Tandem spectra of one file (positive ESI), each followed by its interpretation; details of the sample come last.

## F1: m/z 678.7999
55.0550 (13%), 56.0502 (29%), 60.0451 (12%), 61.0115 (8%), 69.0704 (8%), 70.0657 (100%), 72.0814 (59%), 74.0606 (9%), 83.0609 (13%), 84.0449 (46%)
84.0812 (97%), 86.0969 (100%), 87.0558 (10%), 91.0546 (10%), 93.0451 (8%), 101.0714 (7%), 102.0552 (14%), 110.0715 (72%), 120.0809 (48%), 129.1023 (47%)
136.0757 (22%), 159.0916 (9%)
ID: Fragments with one fitting formula: 159.0916 C10H11N2+, 120.0809 C8H10N+, 110.0715 C5H8N3+, 102.0552 C4H8NO2+, 101.0714 C4H9N2O+, 93.0451 C5H5N2+, 91.0546 C7H7+, 87.0558 C3H7N2O+, 86.0969 C5H12N+, 84.0812 C5H10N+, 84.0449 C4H6NO+, 83.0609 C4H7N2+, 74.0606 C3H8NO+, 72.0814 C4H10N+, 70.0657 C4H8N+, 69.0704 C5H9+, 60.0451 C2H6NO+, 56.0502 C3H6N+, 55.0550 C4H7+. Commonly read as 120.0809 (phenylalanine immonium), 110.0715 (histidine immonium), 86.0969 (leucine or isoleucine immonium), though other structures fit. RT = 2.5 min

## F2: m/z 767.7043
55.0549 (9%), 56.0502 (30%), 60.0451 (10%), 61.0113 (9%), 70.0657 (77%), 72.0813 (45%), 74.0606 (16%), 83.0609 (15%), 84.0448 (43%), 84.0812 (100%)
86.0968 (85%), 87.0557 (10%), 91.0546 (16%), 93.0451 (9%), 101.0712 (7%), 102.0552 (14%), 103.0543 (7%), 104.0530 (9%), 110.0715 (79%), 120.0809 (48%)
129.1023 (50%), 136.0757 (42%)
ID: Fragments with one fitting formula: 120.0809 C8H10N+, 110.0715 C5H8N3+, 103.0543 C8H7+, 102.0552 C4H8NO2+, 101.0712 C4H9N2O+, 93.0451 C5H5N2+, 91.0546 C7H7+, 87.0557 C3H7N2O+, 86.0968 C5H12N+, 84.0812 C5H10N+, 84.0448 C4H6NO+, 83.0609 C4H7N2+, 74.0606 C3H8NO+, 72.0813 C4H10N+, 70.0657 C4H8N+, 60.0451 C2H6NO+, 56.0502 C3H6N+, 55.0549 C4H7+. Commonly read as 120.0809 (phenylalanine immonium), 110.0715 (histidine immonium), 91.0546 (benzyl or tropylium), though other structures fit. RT = 2.4 min

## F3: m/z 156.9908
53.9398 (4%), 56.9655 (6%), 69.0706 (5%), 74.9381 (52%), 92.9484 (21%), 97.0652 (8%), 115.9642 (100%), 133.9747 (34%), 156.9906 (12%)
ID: Reads as inorganic or metal-containing ion. Confidence 0.80. RT = 2.4 min

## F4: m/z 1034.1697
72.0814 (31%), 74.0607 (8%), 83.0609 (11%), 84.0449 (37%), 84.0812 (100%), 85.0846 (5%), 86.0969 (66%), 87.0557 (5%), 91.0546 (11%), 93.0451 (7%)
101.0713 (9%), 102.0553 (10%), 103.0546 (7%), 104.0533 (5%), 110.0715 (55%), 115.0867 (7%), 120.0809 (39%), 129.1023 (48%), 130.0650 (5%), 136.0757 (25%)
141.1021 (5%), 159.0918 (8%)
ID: Fragments with one fitting formula: 159.0918 C10H11N2+, 130.0650 C9H8N+, 120.0809 C8H10N+, 115.0867 C5H11N2O+, 110.0715 C5H8N3+, 103.0546 C8H7+, 102.0553 C4H8NO2+, 101.0713 C4H9N2O+, 93.0451 C5H5N2+, 91.0546 C7H7+, 87.0557 C3H7N2O+, 86.0969 C5H12N+, 84.0812 C5H10N+, 84.0449 C4H6NO+, 83.0609 C4H7N2+, 74.0607 C3H8NO+, 72.0814 C4H10N+. Commonly read as 120.0809 (phenylalanine immonium), 110.0715 (histidine immonium), 86.0969 (leucine or isoleucine immonium), though other structures fit. RT = 2.5 min

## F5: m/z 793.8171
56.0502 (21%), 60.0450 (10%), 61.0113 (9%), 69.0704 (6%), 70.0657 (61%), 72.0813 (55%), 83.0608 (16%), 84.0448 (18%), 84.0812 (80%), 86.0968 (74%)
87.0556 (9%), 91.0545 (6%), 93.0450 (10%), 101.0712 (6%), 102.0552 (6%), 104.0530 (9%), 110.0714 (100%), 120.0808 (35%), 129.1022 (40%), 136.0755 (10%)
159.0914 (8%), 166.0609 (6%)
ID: Fragments with one fitting formula: 159.0914 C10H11N2+, 120.0808 C8H10N+, 110.0714 C5H8N3+, 102.0552 C4H8NO2+, 101.0712 C4H9N2O+, 93.0450 C5H5N2+, 91.0545 C7H7+, 87.0556 C3H7N2O+, 86.0968 C5H12N+, 84.0812 C5H10N+, 84.0448 C4H6NO+, 83.0608 C4H7N2+, 72.0813 C4H10N+, 70.0657 C4H8N+, 69.0704 C5H9+, 60.0450 C2H6NO+, 56.0502 C3H6N+. Commonly read as 120.0808 (phenylalanine immonium), 110.0714 (histidine immonium), 86.0968 (leucine or isoleucine immonium), though other structures fit. RT = 2.6 min

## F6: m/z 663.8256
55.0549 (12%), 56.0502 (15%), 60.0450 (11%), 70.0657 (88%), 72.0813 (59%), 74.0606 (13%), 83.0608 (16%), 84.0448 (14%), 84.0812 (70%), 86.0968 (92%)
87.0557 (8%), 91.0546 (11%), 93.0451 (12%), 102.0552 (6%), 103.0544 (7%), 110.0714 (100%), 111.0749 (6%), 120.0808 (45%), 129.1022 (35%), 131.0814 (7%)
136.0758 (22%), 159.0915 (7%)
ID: Fragments with one fitting formula: 159.0915 C10H11N2+, 131.0814 C5H11N2O2+, 120.0808 C8H10N+, 110.0714 C5H8N3+, 103.0544 C8H7+, 102.0552 C4H8NO2+, 93.0451 C5H5N2+, 91.0546 C7H7+, 87.0557 C3H7N2O+, 86.0968 C5H12N+, 84.0812 C5H10N+, 84.0448 C4H6NO+, 83.0608 C4H7N2+, 74.0606 C3H8NO+, 72.0813 C4H10N+, 70.0657 C4H8N+, 60.0450 C2H6NO+, 56.0502 C3H6N+, 55.0549 C4H7+. Commonly read as 120.0808 (phenylalanine immonium), 110.0714 (histidine immonium), 86.0968 (leucine or isoleucine immonium), though other structures fit. RT = 2.6 min

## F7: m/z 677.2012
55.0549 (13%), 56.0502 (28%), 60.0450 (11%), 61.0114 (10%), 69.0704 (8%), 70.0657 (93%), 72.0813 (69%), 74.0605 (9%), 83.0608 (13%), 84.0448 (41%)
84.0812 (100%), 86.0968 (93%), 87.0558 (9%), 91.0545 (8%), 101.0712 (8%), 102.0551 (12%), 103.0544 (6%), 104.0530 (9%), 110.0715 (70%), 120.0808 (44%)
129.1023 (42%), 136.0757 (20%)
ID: Fragments with one fitting formula: 120.0808 C8H10N+, 110.0715 C5H8N3+, 103.0544 C8H7+, 102.0551 C4H8NO2+, 101.0712 C4H9N2O+, 91.0545 C7H7+, 87.0558 C3H7N2O+, 86.0968 C5H12N+, 84.0812 C5H10N+, 84.0448 C4H6NO+, 83.0608 C4H7N2+, 74.0605 C3H8NO+, 72.0813 C4H10N+, 70.0657 C4H8N+, 69.0704 C5H9+, 60.0450 C2H6NO+, 56.0502 C3H6N+, 55.0549 C4H7+. Commonly read as 120.0808 (phenylalanine immonium), 110.0715 (histidine immonium), 86.0968 (leucine or isoleucine immonium), though other structures fit. RT = 2.5 min

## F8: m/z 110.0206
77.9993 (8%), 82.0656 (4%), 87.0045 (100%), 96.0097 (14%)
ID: Likely magnesium adduct ion: MgC2H4N3O+. Confidence 0.92. RT = 2.4 min

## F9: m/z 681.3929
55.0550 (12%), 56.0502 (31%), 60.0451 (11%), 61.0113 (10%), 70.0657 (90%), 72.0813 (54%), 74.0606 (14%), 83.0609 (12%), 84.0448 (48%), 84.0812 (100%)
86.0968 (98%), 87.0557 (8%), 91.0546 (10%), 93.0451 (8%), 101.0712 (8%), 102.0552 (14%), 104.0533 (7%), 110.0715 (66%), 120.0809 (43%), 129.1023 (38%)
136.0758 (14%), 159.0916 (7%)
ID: Ranked ion formulas (unconfirmed): C35H57N2O11+ (score 0.14, explains 89%). Fragments with one fitting formula: 159.0916 C10H11N2+, 120.0809 C8H10N+, 110.0715 C5H8N3+, 102.0552 C4H8NO2+, 101.0712 C4H9N2O+, 93.0451 C5H5N2+, 91.0546 C7H7+, 87.0557 C3H7N2O+, 86.0968 C5H12N+, 84.0812 C5H10N+, 84.0448 C4H6NO+, 83.0609 C4H7N2+, 74.0606 C3H8NO+, 72.0813 C4H10N+, 70.0657 C4H8N+, 60.0451 C2H6NO+, 56.0502 C3H6N+, 55.0550 C4H7+. Commonly read as 120.0809 (phenylalanine immonium), 110.0715 (histidine immonium), 86.0968 (leucine or isoleucine immonium), though other structures fit. RT = 2.5 min

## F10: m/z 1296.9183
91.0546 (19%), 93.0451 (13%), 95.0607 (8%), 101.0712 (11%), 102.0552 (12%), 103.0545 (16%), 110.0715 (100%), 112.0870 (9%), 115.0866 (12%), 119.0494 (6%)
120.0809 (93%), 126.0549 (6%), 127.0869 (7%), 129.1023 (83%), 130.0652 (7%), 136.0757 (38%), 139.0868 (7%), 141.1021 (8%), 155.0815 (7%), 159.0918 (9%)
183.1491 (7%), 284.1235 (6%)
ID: Fragments with one fitting formula: 159.0918 C10H11N2+, 139.0868 C7H11N2O+, 130.0652 C9H8N+, 127.0869 C6H11N2O+, 120.0809 C8H10N+, 115.0866 C5H11N2O+, 112.0870 C5H10N3+, 110.0715 C5H8N3+, 103.0545 C8H7+, 102.0552 C4H8NO2+, 101.0712 C4H9N2O+, 95.0607 C5H7N2+, 93.0451 C5H5N2+, 91.0546 C7H7+. Commonly read as 120.0809 (phenylalanine immonium), 110.0715 (histidine immonium), 91.0546 (benzyl or tropylium), though other structures fit. RT = 2.5 min

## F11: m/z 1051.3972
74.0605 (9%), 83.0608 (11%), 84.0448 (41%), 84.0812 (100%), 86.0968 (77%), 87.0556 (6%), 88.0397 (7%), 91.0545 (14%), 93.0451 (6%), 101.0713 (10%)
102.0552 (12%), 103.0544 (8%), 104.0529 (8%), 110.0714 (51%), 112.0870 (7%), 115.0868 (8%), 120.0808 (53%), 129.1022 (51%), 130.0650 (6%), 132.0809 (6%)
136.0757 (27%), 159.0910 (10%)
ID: Fragments with one fitting formula: 132.0809 C9H10N+, 130.0650 C9H8N+, 120.0808 C8H10N+, 115.0868 C5H11N2O+, 112.0870 C5H10N3+, 110.0714 C5H8N3+, 103.0544 C8H7+, 102.0552 C4H8NO2+, 101.0713 C4H9N2O+, 93.0451 C5H5N2+, 91.0545 C7H7+, 88.0397 C3H6NO2+, 87.0556 C3H7N2O+, 86.0968 C5H12N+, 84.0812 C5H10N+, 84.0448 C4H6NO+, 83.0608 C4H7N2+, 74.0605 C3H8NO+. Commonly read as 120.0808 (phenylalanine immonium), 110.0714 (histidine immonium), 86.0968 (leucine or isoleucine immonium), though other structures fit. RT = 2.5 min

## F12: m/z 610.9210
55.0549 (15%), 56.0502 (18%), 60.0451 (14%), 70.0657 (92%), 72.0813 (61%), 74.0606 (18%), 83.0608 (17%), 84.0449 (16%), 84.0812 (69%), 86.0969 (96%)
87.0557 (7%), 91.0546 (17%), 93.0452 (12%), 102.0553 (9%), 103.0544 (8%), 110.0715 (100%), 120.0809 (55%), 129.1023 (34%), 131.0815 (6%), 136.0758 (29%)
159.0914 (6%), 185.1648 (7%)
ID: Fragments with one fitting formula: 159.0914 C10H11N2+, 136.0758 C8H10NO+, 131.0815 C5H11N2O2+, 120.0809 C8H10N+, 110.0715 C5H8N3+, 103.0544 C8H7+, 102.0553 C4H8NO2+, 93.0452 C5H5N2+, 91.0546 C7H7+, 87.0557 C3H7N2O+, 86.0969 C5H12N+, 84.0812 C5H10N+, 84.0449 C4H6NO+, 83.0608 C4H7N2+, 74.0606 C3H8NO+, 72.0813 C4H10N+, 70.0657 C4H8N+, 60.0451 C2H6NO+, 56.0502 C3H6N+, 55.0549 C4H7+. Commonly read as 136.0758 (tyrosine immonium), 120.0809 (phenylalanine immonium), 110.0715 (histidine immonium), though other structures fit. RT = 2.4 min

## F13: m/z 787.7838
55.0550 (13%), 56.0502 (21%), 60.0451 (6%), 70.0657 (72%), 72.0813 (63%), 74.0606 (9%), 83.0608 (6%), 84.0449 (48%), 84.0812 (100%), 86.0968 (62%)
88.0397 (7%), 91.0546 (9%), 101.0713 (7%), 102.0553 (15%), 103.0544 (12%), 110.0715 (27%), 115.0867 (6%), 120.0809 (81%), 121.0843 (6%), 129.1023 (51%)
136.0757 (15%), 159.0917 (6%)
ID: Fragments with one fitting formula: 159.0917 C10H11N2+, 120.0809 C8H10N+, 115.0867 C5H11N2O+, 110.0715 C5H8N3+, 103.0544 C8H7+, 102.0553 C4H8NO2+, 101.0713 C4H9N2O+, 91.0546 C7H7+, 88.0397 C3H6NO2+, 86.0968 C5H12N+, 84.0812 C5H10N+, 84.0449 C4H6NO+, 83.0608 C4H7N2+, 74.0606 C3H8NO+, 72.0813 C4H10N+, 70.0657 C4H8N+, 60.0451 C2H6NO+, 56.0502 C3H6N+, 55.0550 C4H7+. Commonly read as 120.0809 (phenylalanine immonium), 110.0715 (histidine immonium), 86.0968 (leucine or isoleucine immonium), though other structures fit. RT = 2.4 min

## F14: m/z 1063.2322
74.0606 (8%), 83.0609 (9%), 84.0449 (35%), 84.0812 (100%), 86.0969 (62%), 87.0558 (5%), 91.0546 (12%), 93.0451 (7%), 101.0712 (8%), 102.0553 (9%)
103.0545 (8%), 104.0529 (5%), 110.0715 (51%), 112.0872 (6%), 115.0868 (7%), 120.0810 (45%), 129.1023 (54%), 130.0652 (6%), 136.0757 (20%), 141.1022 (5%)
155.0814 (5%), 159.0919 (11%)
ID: Fragments with one fitting formula: 159.0919 C10H11N2+, 130.0652 C9H8N+, 120.0810 C8H10N+, 115.0868 C5H11N2O+, 112.0872 C5H10N3+, 110.0715 C5H8N3+, 103.0545 C8H7+, 102.0553 C4H8NO2+, 101.0712 C4H9N2O+, 93.0451 C5H5N2+, 91.0546 C7H7+, 87.0558 C3H7N2O+, 86.0969 C5H12N+, 84.0812 C5H10N+, 84.0449 C4H6NO+, 83.0609 C4H7N2+, 74.0606 C3H8NO+. Commonly read as 120.0810 (phenylalanine immonium), 110.0715 (histidine immonium), 86.0969 (leucine or isoleucine immonium), though other structures fit. RT = 2.5 min

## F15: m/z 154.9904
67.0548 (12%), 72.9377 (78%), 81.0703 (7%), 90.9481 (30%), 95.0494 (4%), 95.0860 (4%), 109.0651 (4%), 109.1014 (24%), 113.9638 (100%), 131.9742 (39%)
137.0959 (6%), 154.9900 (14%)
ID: Reads as inorganic or metal-containing ion. Confidence 0.80. RT = 2.4 min

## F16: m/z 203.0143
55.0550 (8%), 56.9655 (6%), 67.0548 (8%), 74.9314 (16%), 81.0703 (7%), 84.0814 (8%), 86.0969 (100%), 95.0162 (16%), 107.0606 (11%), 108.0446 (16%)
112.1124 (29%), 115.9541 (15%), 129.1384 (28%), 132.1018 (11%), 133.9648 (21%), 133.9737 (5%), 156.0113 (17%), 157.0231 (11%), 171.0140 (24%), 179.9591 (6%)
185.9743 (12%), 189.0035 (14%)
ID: Fragments with one fitting formula: 108.0446 C6H6NO+, 107.0606 C6H7N2+, 67.0548 C5H7+, 55.0550 C4H7+. RT = 2.3 min

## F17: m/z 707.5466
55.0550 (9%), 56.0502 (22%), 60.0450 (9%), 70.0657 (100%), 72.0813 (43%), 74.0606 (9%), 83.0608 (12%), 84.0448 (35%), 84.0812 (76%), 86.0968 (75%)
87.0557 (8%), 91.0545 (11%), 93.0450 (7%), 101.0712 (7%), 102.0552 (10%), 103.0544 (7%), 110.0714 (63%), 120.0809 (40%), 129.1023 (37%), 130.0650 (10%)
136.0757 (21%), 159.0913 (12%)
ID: Fragments with one fitting formula: 130.0650 C9H8N+, 120.0809 C8H10N+, 110.0714 C5H8N3+, 103.0544 C8H7+, 102.0552 C4H8NO2+, 101.0712 C4H9N2O+, 93.0450 C5H5N2+, 91.0545 C7H7+, 87.0557 C3H7N2O+, 86.0968 C5H12N+, 84.0812 C5H10N+, 84.0448 C4H6NO+, 83.0608 C4H7N2+, 74.0606 C3H8NO+, 72.0813 C4H10N+, 70.0657 C4H8N+, 60.0450 C2H6NO+, 56.0502 C3H6N+, 55.0550 C4H7+. Commonly read as 120.0809 (phenylalanine immonium), 110.0714 (histidine immonium), 86.0968 (leucine or isoleucine immonium), though other structures fit. RT = 2.5 min

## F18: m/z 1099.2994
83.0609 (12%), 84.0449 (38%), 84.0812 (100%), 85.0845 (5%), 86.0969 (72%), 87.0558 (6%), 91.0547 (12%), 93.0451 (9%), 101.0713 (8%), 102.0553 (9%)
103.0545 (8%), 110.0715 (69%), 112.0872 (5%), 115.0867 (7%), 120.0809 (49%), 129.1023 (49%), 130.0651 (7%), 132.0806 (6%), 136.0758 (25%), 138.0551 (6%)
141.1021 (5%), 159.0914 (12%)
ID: Fragments with one fitting formula: 159.0914 C10H11N2+, 132.0806 C9H10N+, 130.0651 C9H8N+, 120.0809 C8H10N+, 115.0867 C5H11N2O+, 112.0872 C5H10N3+, 110.0715 C5H8N3+, 103.0545 C8H7+, 102.0553 C4H8NO2+, 101.0713 C4H9N2O+, 93.0451 C5H5N2+, 91.0547 C7H7+, 87.0558 C3H7N2O+, 86.0969 C5H12N+, 84.0812 C5H10N+, 84.0449 C4H6NO+, 83.0609 C4H7N2+. Commonly read as 120.0809 (phenylalanine immonium), 110.0715 (histidine immonium), 86.0969 (leucine or isoleucine immonium), though other structures fit. RT = 2.5 min

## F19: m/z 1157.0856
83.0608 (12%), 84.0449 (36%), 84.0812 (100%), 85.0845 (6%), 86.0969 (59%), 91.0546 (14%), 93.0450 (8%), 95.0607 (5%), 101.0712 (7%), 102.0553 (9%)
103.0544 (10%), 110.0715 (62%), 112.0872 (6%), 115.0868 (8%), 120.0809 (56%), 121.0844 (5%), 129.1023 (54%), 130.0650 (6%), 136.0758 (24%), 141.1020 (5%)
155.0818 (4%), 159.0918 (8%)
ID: Fragments with one fitting formula: 159.0918 C10H11N2+, 136.0758 C8H10NO+, 130.0650 C9H8N+, 120.0809 C8H10N+, 115.0868 C5H11N2O+, 112.0872 C5H10N3+, 110.0715 C5H8N3+, 103.0544 C8H7+, 102.0553 C4H8NO2+, 101.0712 C4H9N2O+, 93.0450 C5H5N2+, 91.0546 C7H7+, 86.0969 C5H12N+, 84.0812 C5H10N+, 84.0449 C4H6NO+, 83.0608 C4H7N2+. Commonly read as 136.0758 (tyrosine immonium), 120.0809 (phenylalanine immonium), 110.0715 (histidine immonium), though other structures fit. RT = 2.5 min

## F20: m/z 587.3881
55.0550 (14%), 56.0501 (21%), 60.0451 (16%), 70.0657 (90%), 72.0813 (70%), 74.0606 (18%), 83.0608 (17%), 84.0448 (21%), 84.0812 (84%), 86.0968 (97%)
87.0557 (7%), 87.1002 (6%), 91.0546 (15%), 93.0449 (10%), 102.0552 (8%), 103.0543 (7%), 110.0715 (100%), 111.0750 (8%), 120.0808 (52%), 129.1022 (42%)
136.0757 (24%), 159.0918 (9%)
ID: Fragments with one fitting formula: 159.0918 C10H11N2+, 120.0808 C8H10N+, 110.0715 C5H8N3+, 103.0543 C8H7+, 102.0552 C4H8NO2+, 93.0449 C5H5N2+, 91.0546 C7H7+, 87.0557 C3H7N2O+, 86.0968 C5H12N+, 84.0812 C5H10N+, 84.0448 C4H6NO+, 83.0608 C4H7N2+, 74.0606 C3H8NO+, 72.0813 C4H10N+, 70.0657 C4H8N+, 60.0451 C2H6NO+, 56.0501 C3H6N+, 55.0550 C4H7+. Commonly read as 120.0808 (phenylalanine immonium), 110.0715 (histidine immonium), 91.0546 (benzyl or tropylium), though other structures fit. RT = 2.5 min

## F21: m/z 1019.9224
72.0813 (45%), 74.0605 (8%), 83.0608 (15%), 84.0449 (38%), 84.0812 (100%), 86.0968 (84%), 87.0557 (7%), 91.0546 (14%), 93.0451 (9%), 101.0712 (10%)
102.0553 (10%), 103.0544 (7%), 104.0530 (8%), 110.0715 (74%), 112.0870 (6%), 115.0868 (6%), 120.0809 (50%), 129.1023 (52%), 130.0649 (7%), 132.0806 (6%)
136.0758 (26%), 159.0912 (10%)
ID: Fragments with one fitting formula: 132.0806 C9H10N+, 130.0649 C9H8N+, 120.0809 C8H10N+, 115.0868 C5H11N2O+, 112.0870 C5H10N3+, 110.0715 C5H8N3+, 103.0544 C8H7+, 102.0553 C4H8NO2+, 101.0712 C4H9N2O+, 93.0451 C5H5N2+, 91.0546 C7H7+, 87.0557 C3H7N2O+, 86.0968 C5H12N+, 84.0812 C5H10N+, 84.0449 C4H6NO+, 83.0608 C4H7N2+, 74.0605 C3H8NO+, 72.0813 C4H10N+. Commonly read as 120.0809 (phenylalanine immonium), 110.0715 (histidine immonium), 84.0812 (lysine or pipecolate immonium), though other structures fit. RT = 2.6 min

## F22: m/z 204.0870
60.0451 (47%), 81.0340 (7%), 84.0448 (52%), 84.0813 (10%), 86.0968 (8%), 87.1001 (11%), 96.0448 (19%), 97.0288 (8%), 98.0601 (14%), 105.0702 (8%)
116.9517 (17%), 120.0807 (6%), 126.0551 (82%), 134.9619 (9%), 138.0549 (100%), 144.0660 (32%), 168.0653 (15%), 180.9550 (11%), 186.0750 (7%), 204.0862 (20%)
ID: [M+H-H2O]+ of C8H15NO6; probably N-acetylglucosamine, CC(=O)NC1C(O)OC(CO)C(O)C1O or a near isomer. Likely class: Organooxygen compounds. Confidence 0.76. RT = 2.4 min.
Chance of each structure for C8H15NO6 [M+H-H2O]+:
- N-acetylglucosamine, CC(=O)NC1C(O)OC(CO)C(O)C1O (0.44)
- N-Acetyl-D-Mannosamine, CC(=O)NC(C=O)C(O)C(O)C(O)CO (0.05)
- not listed (0.51)
Assigned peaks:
- 204.0862 = C8H14NO5+ precursor
- 168.0653 = C8H10NO3+ (2 H2O lost)
- 144.0660 = C6H10NO3+ (C2H4O2 lost)
- 138.0549 = C7H8NO2+ (CH6O3 lost)
- 126.0551 = C6H8NO2+ (C2H6O3 lost)
- 98.0601 = C5H8NO+
- 97.0288 = C5H5O2+
- 96.0448 = C5H6NO+
- 86.0968 = C5H12N+
- 84.0813 = C5H10N+
- 84.0448 = C4H6NO+
- 81.0340 = C5H5O+
- 60.0451 = C2H6NO+

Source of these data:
Acquired on: Q Exactive Plus
Sample: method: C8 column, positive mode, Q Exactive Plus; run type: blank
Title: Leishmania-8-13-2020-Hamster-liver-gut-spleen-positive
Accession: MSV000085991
